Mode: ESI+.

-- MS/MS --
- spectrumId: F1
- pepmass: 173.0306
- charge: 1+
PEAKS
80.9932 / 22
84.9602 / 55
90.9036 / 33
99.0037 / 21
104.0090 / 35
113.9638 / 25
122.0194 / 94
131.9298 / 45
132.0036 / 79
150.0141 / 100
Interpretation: Reads as inorganic or metal-containing ion. A better scan would help confirm this. Confidence 0.78. RT = 5.7 min

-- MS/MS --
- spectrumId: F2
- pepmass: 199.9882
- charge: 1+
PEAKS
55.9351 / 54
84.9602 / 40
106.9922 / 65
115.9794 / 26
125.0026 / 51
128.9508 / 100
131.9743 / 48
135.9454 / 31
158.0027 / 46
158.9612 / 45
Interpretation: Reads as inorganic or metal-containing ion. Confidence 0.80. RT = 5.9 min

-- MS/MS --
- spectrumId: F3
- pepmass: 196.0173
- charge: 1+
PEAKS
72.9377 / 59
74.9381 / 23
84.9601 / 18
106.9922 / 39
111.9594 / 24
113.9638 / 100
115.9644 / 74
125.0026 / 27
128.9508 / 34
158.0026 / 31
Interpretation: Reads as inorganic or metal-containing ion. Confidence 0.80. RT = 5.7 min

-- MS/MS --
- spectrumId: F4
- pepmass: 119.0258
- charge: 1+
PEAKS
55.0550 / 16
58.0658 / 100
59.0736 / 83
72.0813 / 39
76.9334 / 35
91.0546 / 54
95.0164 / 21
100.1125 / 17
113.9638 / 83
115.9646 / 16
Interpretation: Fragments with one fitting formula: 55.0550 C4H7+. RT = 5.8 min

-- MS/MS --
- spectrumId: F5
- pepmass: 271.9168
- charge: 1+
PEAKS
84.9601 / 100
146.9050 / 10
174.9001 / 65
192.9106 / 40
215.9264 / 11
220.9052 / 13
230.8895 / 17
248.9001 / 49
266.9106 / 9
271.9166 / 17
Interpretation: Reads as inorganic or metal-containing ion. Confidence 0.80. RT = 5.8 min

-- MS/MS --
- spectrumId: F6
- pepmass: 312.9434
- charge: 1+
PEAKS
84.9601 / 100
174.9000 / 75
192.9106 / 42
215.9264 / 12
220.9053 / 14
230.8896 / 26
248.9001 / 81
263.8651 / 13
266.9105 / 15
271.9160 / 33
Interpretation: Reads as inorganic or metal-containing ion. Confidence 0.80. RT = 5.7 min

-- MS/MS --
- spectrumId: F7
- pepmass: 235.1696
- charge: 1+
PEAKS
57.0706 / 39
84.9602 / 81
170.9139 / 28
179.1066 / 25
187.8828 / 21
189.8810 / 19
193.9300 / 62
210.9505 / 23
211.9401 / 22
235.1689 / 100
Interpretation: Tentative composition C15H23O2+. Much of the strong signal is not assigned to this ion. RT = 5.7 min

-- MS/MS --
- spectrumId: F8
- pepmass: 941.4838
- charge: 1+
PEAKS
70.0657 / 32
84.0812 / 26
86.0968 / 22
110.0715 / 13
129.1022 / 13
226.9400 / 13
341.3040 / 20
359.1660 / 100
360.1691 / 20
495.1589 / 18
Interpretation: Fragments with one fitting formula: 110.0715 C5H8N3+, 86.0968 C5H12N+, 84.0812 C5H10N+, 70.0657 C4H8N+. Possible markers: 86.0968 (leucine or isoleucine immonium), 84.0812 (lysine or pipecolate immonium), 70.0657 (proline immonium). RT = 5.8 min

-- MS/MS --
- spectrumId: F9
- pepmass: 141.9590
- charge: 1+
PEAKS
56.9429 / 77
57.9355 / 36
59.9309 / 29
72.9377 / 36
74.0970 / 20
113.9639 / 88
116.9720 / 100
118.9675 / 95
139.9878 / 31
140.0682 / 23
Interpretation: Reads as inorganic or metal-containing ion. Confidence 0.80. RT = 5.7 min

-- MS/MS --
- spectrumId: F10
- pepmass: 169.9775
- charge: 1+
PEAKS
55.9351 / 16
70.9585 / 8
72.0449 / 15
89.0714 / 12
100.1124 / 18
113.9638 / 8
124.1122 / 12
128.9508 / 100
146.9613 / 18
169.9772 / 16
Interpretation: Reads as inorganic or metal-containing ion. A better scan would help confirm this. Confidence 0.78. RT = 5.7 min

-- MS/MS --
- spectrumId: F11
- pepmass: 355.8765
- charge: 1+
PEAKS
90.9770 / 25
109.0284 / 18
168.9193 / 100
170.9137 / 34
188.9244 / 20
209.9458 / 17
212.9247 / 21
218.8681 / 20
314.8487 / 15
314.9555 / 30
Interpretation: Reads as inorganic or metal-containing ion. Confidence 0.65. RT = 5.7 min

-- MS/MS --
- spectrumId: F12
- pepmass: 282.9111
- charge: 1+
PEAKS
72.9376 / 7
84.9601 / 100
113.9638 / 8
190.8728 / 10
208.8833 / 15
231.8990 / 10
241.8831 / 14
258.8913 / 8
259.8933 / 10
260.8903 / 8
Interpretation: Reads as inorganic or metal-containing ion. Confidence 0.80. RT = 5.8 min

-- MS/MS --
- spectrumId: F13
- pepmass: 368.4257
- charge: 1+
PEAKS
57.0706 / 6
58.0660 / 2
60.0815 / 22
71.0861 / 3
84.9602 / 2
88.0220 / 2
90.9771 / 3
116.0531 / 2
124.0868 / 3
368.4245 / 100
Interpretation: Tentatively docosyl(trimethyl)azanium, CCCCCCCCCCCCCCCCCCCCCC[N+](C)(C)C or a related isomer (C25H54N, [M]+). Confidence 0.67. RT = 5.8 min.
Possible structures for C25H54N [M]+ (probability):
- docosyl(trimethyl)azanium, CCCCCCCCCCCCCCCCCCCCCC[N+](C)(C)C: 0.67
- something else: 0.33
Fragment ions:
- 57.0706: C4H9+
- 58.0660: C3H8N+
- 60.0815: C3H10N+
- 71.0861: C5H11+
- 368.4245: C25H54N+ precursor

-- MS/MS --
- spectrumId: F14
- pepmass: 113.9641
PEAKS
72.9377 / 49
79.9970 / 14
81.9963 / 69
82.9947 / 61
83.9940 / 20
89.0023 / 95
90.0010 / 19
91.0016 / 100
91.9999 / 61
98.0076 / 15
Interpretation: No confident match or formula. RT = 5.8 min

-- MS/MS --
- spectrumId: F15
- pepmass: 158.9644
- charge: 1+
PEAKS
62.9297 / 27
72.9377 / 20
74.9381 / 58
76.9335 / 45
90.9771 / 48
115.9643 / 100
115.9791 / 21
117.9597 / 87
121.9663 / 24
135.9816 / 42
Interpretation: Reads as inorganic or metal-containing ion. Confidence 0.65. RT = 5.7 min

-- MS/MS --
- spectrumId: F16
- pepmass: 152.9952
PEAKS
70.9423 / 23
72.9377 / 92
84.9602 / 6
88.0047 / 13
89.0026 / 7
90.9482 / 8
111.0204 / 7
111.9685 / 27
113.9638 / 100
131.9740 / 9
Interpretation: Reads as inorganic or metal-containing ion. Confidence 0.80. RT = 5.9 min

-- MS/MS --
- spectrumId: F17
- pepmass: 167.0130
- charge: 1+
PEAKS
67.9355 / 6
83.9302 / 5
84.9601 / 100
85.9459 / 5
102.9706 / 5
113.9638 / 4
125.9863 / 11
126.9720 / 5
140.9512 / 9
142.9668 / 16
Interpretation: Reads as inorganic or metal-containing ion. Confidence 0.80. RT = 5.7 min

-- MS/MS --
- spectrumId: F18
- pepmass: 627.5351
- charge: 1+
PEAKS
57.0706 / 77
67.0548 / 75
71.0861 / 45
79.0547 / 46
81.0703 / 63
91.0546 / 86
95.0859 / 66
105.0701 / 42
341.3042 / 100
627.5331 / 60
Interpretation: Tentative composition C41H71O4+. Confidence 0.51. RT = 5.7 min.
Fragment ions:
- 57.0706: C4H9+
- 67.0548: C5H7+
- 71.0861: C5H11+
- 79.0547: C6H7+
- 81.0703: C6H9+
- 91.0546: C7H7+
- 95.0859: C7H11+
- 105.0701: C8H9+
- 627.5331: C41H71O4+ precursor

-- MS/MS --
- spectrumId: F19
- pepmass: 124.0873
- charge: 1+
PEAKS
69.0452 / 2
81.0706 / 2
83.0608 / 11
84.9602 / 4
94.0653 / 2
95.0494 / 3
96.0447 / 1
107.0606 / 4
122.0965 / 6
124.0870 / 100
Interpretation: The ion is C6H10N3+. RT = 5.7 min

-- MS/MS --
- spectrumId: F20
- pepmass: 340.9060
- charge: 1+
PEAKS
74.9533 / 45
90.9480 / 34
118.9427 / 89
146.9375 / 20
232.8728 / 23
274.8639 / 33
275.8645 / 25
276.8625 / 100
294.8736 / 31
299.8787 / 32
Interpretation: Reads as inorganic or metal-containing ion. Confidence 0.80. RT = 5.7 min

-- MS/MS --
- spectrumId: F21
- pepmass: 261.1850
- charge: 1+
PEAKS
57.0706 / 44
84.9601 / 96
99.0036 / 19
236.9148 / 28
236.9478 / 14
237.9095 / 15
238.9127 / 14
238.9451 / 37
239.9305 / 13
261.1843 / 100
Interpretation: The ion is C17H25O2+. A better scan would help confirm this. Much of the strong signal is not assigned to this ion. RT = 5.8 min

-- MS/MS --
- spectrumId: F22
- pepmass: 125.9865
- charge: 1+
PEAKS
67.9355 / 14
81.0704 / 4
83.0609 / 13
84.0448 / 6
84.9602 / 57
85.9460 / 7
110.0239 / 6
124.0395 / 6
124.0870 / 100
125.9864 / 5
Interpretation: Unknown. RT = 5.7 min

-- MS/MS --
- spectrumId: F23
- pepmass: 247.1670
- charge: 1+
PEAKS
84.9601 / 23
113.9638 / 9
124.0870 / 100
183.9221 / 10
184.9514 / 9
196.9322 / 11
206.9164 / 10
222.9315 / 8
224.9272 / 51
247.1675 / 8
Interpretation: Tentative composition C12H19N6+. Confidence 0.72. RT = 5.8 min.
Fragment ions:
- 124.0870: C6H10N3+ (loss of C6H9N3)
- 247.1675: C12H19N6+ precursor

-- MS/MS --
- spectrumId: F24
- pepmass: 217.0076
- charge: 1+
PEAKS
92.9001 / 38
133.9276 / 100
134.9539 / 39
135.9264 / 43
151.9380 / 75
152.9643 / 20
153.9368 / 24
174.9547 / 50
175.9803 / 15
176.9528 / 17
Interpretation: Reads as inorganic or metal-containing ion. Confidence 0.80. RT = 5.7 min

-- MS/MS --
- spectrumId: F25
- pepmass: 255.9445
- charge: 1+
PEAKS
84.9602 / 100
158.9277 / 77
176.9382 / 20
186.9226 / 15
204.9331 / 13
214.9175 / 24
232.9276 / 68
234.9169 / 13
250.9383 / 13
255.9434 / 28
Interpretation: Reads as inorganic or metal-containing ion. Confidence 0.80. RT = 5.8 min

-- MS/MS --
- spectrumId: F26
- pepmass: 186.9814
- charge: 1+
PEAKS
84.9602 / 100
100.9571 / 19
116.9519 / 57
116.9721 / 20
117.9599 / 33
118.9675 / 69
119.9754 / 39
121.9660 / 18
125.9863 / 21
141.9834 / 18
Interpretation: Reads as inorganic or metal-containing ion. Confidence 0.80. RT = 5.9 min

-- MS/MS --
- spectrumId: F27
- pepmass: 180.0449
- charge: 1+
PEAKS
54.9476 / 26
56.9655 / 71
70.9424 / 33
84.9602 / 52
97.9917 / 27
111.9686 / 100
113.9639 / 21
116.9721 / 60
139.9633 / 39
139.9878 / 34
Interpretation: Reads as inorganic or metal-containing ion. Confidence 0.80. RT = 5.8 min

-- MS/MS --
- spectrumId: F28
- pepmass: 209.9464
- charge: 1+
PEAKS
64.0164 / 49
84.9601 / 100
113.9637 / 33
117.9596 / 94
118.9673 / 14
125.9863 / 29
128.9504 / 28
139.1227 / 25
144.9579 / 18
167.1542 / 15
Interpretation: Unassigned. RT = 5.7 min

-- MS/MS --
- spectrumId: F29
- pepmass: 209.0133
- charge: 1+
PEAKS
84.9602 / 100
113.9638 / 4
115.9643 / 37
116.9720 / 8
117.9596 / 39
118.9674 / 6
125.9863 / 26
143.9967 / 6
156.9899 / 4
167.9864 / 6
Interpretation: Reads as inorganic or metal-containing ion. Confidence 0.80. RT = 5.7 min

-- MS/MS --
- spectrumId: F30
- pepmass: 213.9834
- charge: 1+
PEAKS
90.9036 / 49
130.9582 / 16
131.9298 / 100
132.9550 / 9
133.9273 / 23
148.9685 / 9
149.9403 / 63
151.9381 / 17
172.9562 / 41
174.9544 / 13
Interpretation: Reads as inorganic or metal-containing ion. Confidence 0.80. RT = 5.7 min

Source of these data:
Instrument: Q Exactive Plus
Preparation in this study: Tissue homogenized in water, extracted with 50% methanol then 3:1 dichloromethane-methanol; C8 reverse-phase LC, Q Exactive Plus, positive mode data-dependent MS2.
Sample: method: C8 reverse phase, positive mode ddMS2, Q Exactive Plus; run type: standard
Title: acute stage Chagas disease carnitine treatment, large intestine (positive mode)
